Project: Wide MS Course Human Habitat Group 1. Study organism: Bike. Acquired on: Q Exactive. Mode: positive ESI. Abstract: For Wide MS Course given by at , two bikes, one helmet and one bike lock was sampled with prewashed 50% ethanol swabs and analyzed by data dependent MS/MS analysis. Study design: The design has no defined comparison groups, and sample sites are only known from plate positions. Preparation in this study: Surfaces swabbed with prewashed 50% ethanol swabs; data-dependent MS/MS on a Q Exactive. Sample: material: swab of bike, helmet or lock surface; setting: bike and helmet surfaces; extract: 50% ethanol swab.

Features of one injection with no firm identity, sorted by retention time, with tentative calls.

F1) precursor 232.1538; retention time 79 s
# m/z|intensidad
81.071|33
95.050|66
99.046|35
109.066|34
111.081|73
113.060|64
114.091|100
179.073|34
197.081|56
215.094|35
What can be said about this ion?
The ion is C11H22NO4+.

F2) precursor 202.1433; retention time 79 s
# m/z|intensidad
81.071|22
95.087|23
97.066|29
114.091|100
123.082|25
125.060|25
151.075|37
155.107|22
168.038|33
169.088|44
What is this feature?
The ion is C10H20NO3+. A better scan would help confirm this.

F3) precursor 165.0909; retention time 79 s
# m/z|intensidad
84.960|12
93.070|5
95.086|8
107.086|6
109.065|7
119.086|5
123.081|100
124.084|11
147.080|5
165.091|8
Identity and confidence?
Likely formula C10H12O2 ([M+H]+, ion C10H13O2+).
Peaks:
- 165.091 C10H13O2+ (precursor)
- 147.080 C10H11O+ (loss of H2O)
- 119.086 C9H11+ (loss of CH2O2)
- 109.065 C7H9O+ (loss of C3H4O)
- 107.086 C8H11+ (loss of C2H2O2)
- 95.086 C7H11+ (loss of C3H2O2)
- 93.070 C7H9+ (loss of C3H4O2)

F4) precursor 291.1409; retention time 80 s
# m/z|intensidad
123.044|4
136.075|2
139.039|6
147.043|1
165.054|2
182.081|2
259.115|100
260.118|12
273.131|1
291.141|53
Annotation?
Ion formula probably C11H24NaO7+. Another ion of the same compound would help confirm this.
Peaks:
- 291.141 C11H24NaO7+ (precursor)
- 259.115 C10H20NaO6+ (loss of CH4O)
- 139.039 C7H7O3+ (loss of C4H17NaO4)
- 123.044 C7H7O2+ (loss of C4H17NaO5)

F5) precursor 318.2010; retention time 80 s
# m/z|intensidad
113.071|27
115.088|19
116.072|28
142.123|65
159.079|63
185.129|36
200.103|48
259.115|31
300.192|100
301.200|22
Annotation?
Losses from the precursor: H2O to 300.192. Ranked ion formulas (unconfirmed): C14H28N3O5+ (55% of fragment height). If right, neutral C14H27N3O5, [M+H]+. Assuming C14H28N3O5+: peaks explained: 300.192 C14H26N3O4+, 200.103 C8H14N3O3+, 185.129 C9H17N2O2+, 142.123 C8H16NO+, 113.071 C5H9N2O+.

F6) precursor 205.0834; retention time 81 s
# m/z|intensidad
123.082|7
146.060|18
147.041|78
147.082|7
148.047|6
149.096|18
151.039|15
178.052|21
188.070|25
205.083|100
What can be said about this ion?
Likely formula C10H14O3 ([M+Na]+, ion C10H14NaO3+). A better scan would help confirm this.
Peaks:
- 205.083 C10H14NaO3+ (precursor)
- 147.041 C7H8NaO2+ (loss of C3H6O)

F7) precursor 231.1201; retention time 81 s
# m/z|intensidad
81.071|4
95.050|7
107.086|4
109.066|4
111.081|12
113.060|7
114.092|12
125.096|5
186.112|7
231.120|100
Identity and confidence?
The ion is C9H20NaO5+. Another ion of the same compound would help confirm this.

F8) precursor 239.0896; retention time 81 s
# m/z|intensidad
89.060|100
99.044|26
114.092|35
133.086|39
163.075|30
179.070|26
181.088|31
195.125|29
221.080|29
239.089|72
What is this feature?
Ion formula probably C10H16NaO5+. Another ion of the same compound would help confirm this.

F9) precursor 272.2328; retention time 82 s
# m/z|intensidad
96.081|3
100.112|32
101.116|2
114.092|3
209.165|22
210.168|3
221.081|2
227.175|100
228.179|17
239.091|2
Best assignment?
Losses from the precursor: C2H7N to 227.175. Ranked ion formulas (unconfirmed): C14H30N3O2+ (68% of fragment height). If right, neutral C14H29N3O2, [M+H]+. Assuming C14H30N3O2+: fragments: 227.175 C12H23N2O2+, 209.165 C12H21N2O+, 100.112 C6H14N+.

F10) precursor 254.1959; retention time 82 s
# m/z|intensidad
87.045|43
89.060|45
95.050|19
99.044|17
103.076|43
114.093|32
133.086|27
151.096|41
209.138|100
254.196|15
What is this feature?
Ion formula probably C11H28NO5+.
Peaks:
- 254.196 C11H28NO5+ (precursor)
- 209.138 C9H21O5+ (loss of C2H7N)
- 151.096 C6H15O4+ (loss of C5H13NO)
- 133.086 C6H13O3+ (loss of C5H15NO2)
- 103.076 C5H11O2+ (loss of C6H17NO3)
- 99.044 C5H7O2+ (loss of C6H21NO3)
- 95.050 C6H7O+ (loss of C5H21NO4)
- 89.060 C4H9O2+ (loss of C7H19NO3)
- 87.045 C4H7O2+ (loss of C7H21NO3)

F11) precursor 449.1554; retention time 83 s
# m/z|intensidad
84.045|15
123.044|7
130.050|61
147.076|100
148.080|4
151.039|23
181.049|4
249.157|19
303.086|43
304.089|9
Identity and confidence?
Likely formula C21H24N2O9 ([M+H]+, ion C21H25N2O9+).
Chance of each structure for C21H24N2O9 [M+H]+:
- NC(=O)CCC(NCc1c(O)cc(O)c2c1OC(c1ccc(O)c(O)c1)C(O)C2)C(=O)O (in silico): 15%
- other: 85%
Peaks:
- 303.086 C16H15O6+ (loss of C5H10N2O3)
- 181.049 C9H9O4+
- 151.039 C8H7O3+
- 147.076 C5H11N2O3+
- 130.050 C5H8NO3+
- 123.044 C7H7O2+
- 84.045 C4H6NO+

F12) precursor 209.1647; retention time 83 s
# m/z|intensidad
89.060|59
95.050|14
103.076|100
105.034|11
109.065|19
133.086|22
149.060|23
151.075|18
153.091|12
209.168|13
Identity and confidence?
Ion formula probably C12H21N2O+. A better scan would help confirm this. Much of the strong signal is not assigned to this ion.

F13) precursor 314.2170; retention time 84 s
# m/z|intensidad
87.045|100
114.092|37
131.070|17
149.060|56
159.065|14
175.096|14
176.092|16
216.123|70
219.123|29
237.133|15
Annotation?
Ion formula probably C13H32NO7+. This spectrum alone may not be enough to confirm it.
Peaks:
- 237.133 C10H21O6+ (loss of C3H11NO)
- 219.123 C10H19O5+ (loss of C3H13NO2)
- 216.123 C10H18NO4+ (loss of C3H14O3)
- 159.065 C7H11O4+ (loss of C6H21NO3)
- 149.060 C9H9O2+ (loss of C4H23NO5)
- 131.070 C6H11O3+ (loss of C7H21NO4)
- 87.045 C4H7O2+

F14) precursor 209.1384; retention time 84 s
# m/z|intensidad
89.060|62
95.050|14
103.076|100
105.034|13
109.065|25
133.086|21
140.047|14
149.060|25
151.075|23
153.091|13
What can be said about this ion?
[M+H]+ of C9H20O5; best candidate, uncertain: COCCOCCOCCOCCO.
Chance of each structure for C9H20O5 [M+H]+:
- COCCOCCOCCOCCO: 54%
- other: 46%
Peaks:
- 133.086 C6H13O3+ (loss of C3H8O2)
- 109.065 C7H9O+ (loss of C2H12O4)
- 103.076 C5H11O2+ (loss of C4H10O3)
- 95.050 C6H7O+ (loss of C3H14O4)
- 89.060 C4H9O2+ (loss of C5H12O3)

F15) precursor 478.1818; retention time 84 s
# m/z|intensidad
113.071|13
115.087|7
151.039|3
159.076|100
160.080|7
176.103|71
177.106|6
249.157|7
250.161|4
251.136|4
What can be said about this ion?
Small ions: 159.076 C6H11N2O3+, 115.087 C5H11N2O+, 113.071 C5H9N2O+.
